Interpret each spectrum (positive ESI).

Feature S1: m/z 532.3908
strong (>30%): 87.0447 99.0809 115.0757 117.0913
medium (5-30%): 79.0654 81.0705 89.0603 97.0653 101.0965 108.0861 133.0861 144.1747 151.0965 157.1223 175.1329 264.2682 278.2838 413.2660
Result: Small ions: 117.0913 C6H13O2+, 115.0757 C6H11O2+, 101.0965 C6H13O+, 99.0809 C6H11O+, 97.0653 C6H9O+, 89.0603 C4H9O2+, 87.0447 C4H7O2+, 81.0705 C6H9+. It comes off at 57.3 min.

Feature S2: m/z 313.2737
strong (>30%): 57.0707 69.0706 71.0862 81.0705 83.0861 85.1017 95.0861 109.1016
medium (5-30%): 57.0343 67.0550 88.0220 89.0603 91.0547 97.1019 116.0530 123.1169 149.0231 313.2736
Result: Small ions: 123.1169 C9H15+, 109.1016 C8H13+, 97.1019 C7H13+, 95.0861 C7H11+, 91.0547 C7H7+, 89.0603 C4H9O2+, 85.1017 C6H13+, 83.0861 C6H11+, 81.0705 C6H9+, 71.0862 C5H11+, 69.0706 C5H9+, 67.0550 C5H7+, 57.0343 C3H5O+. It comes off at 57.3 min.

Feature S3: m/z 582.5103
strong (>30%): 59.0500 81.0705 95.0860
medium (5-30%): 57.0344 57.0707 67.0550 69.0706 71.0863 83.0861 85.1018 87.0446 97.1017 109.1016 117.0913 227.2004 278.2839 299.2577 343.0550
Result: Small ions: 117.0913 C6H13O2+, 109.1016 C8H13+, 97.1017 C7H13+, 95.0860 C7H11+, 87.0446 C4H7O2+, 85.1018 C6H13+, 83.0861 C6H11+, 81.0705 C6H9+, 71.0863 C5H11+, 69.0706 C5H9+, 67.0550 C5H7+, 59.0500 C3H7O+, 57.0707 C4H9+. It comes off at 57.3 min.

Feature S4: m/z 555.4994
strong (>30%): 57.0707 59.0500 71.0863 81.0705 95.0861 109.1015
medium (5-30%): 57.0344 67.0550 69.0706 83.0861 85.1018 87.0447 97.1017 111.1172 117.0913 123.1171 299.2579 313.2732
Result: Small ions: 123.1171 C9H15+, 117.0913 C6H13O2+, 111.1172 C8H15+, 109.1015 C8H13+, 97.1017 C7H13+, 95.0861 C7H11+, 87.0447 C4H7O2+, 85.1018 C6H13+, 83.0861 C6H11+, 81.0705 C6H9+, 71.0863 C5H11+, 69.0706 C5H9+, 67.0550 C5H7+, 59.0500 C3H7O+, 57.0707 C4H9+. It comes off at 57.3 min.

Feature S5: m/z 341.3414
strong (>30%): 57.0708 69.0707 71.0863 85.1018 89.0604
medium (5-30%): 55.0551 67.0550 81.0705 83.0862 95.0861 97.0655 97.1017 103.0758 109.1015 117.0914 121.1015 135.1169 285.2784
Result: Small ions: 135.1169 C10H15+, 121.1015 C9H13+, 117.0914 C6H13O2+, 109.1015 C8H13+, 103.0758 C5H11O2+, 97.1017 C7H13+, 97.0655 C6H9O+, 95.0861 C7H11+, 89.0604 C4H9O2+, 85.1018 C6H13+, 83.0862 C6H11+, 81.0705 C6H9+, 71.0863 C5H11+, 69.0707 C5H9+, 67.0550 C5H7+. It comes off at 57.3 min.

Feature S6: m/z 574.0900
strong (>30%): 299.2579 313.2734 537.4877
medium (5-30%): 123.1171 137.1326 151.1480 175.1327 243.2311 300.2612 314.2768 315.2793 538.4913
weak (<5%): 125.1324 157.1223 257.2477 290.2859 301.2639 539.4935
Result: Small ions: 137.1326 C10H17+, 123.1171 C9H15+. It comes off at 57.3 min.

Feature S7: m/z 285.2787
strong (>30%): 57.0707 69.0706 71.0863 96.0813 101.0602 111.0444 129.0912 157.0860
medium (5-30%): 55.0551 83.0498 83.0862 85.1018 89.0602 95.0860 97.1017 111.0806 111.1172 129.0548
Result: Small ions: 129.0912 C7H13O2+, 111.1172 C8H15+, 101.0602 C5H9O2+, 97.1017 C7H13+, 89.0602 C4H9O2+, 85.1018 C6H13+, 83.0862 C6H11+, 83.0498 C5H7O+, 71.0863 C5H11+, 69.0706 C5H9+, 57.0707 C4H9+. It comes off at 57.4 min.

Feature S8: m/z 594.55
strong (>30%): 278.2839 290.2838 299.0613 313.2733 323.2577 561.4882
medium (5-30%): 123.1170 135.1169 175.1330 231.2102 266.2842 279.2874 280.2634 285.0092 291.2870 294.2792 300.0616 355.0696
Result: Small ions: 135.1169 C10H15+, 123.1170 C9H15+. It comes off at 57.4 min.

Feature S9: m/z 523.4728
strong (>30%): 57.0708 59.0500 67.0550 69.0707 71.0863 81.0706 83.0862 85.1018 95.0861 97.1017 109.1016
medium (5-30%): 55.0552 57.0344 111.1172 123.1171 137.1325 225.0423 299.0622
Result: Small ions: 137.1325 C10H17+, 123.1171 C9H15+, 111.1172 C8H15+, 109.1016 C8H13+, 97.1017 C7H13+, 95.0861 C7H11+, 85.1018 C6H13+, 83.0862 C6H11+, 81.0706 C6H9+, 71.0863 C5H11+, 69.0707 C5H9+, 67.0550 C5H7+, 59.0500 C3H7O+. It comes off at 57.4 min.

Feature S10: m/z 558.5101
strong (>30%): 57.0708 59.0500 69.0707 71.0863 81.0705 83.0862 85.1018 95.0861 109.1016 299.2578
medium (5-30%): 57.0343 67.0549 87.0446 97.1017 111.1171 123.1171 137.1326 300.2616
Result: Small ions: 137.1326 C10H17+, 123.1171 C9H15+, 111.1171 C8H15+, 109.1016 C8H13+, 97.1017 C7H13+, 95.0861 C7H11+, 87.0446 C4H7O2+, 85.1018 C6H13+, 83.0862 C6H11+, 81.0705 C6H9+, 71.0863 C5H11+, 69.0707 C5H9+, 67.0549 C5H7+, 59.0500 C3H7O+, 57.0343 C3H5O+. It comes off at 57.4 min.

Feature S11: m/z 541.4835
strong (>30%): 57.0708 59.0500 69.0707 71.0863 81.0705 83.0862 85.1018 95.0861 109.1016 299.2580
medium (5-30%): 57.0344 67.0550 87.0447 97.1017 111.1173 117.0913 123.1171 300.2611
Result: Small ions: 123.1171 C9H15+, 117.0913 C6H13O2+, 111.1173 C8H15+, 109.1016 C8H13+, 97.1017 C7H13+, 95.0861 C7H11+, 87.0447 C4H7O2+, 85.1018 C6H13+, 83.0862 C6H11+, 81.0705 C6H9+, 71.0863 C5H11+, 69.0707 C5H9+, 67.0550 C5H7+, 59.0500 C3H7O+. It comes off at 57.4 min.

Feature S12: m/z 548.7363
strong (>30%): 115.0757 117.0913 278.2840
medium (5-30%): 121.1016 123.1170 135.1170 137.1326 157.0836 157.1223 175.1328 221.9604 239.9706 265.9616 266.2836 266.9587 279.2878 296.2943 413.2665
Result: Small ions: 137.1326 C10H17+, 135.1170 C10H15+, 123.1170 C9H15+, 121.1016 C9H13+, 117.0913 C6H13O2+, 115.0757 C6H11O2+. It comes off at 57.4 min.

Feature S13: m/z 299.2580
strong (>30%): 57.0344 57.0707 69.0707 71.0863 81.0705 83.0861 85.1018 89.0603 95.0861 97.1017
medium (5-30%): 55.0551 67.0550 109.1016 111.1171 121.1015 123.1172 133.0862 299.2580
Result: Small ions: 123.1172 C9H15+, 111.1171 C8H15+, 109.1016 C8H13+, 97.1017 C7H13+, 95.0861 C7H11+, 89.0603 C4H9O2+, 85.1018 C6H13+, 83.0861 C6H11+, 81.0705 C6H9+, 71.0863 C5H11+, 69.0707 C5H9+, 67.0550 C5H7+. It comes off at 57.4 min.

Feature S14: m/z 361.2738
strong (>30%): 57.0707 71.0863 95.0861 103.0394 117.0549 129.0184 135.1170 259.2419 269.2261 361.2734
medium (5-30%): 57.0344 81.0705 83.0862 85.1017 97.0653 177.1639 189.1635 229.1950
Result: Small ions: 135.1170 C10H15+, 117.0549 C5H9O3+, 103.0394 C4H7O3+, 97.0653 C6H9O+, 95.0861 C7H11+, 85.1017 C6H13+, 83.0862 C6H11+, 81.0705 C6H9+, 71.0863 C5H11+, 57.0707 C4H9+. It comes off at 57.4 min.

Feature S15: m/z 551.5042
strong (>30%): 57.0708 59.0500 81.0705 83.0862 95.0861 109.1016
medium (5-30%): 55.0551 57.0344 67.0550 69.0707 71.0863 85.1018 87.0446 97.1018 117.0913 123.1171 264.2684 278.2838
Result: Small ions: 123.1171 C9H15+, 117.0913 C6H13O2+, 109.1016 C8H13+, 97.1018 C7H13+, 95.0861 C7H11+, 87.0446 C4H7O2+, 85.1018 C6H13+, 83.0862 C6H11+, 81.0705 C6H9+, 71.0863 C5H11+, 69.0707 C5H9+, 67.0550 C5H7+. It comes off at 57.4 min.

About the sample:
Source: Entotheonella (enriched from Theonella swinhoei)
MS platform: Q Exactive
Title: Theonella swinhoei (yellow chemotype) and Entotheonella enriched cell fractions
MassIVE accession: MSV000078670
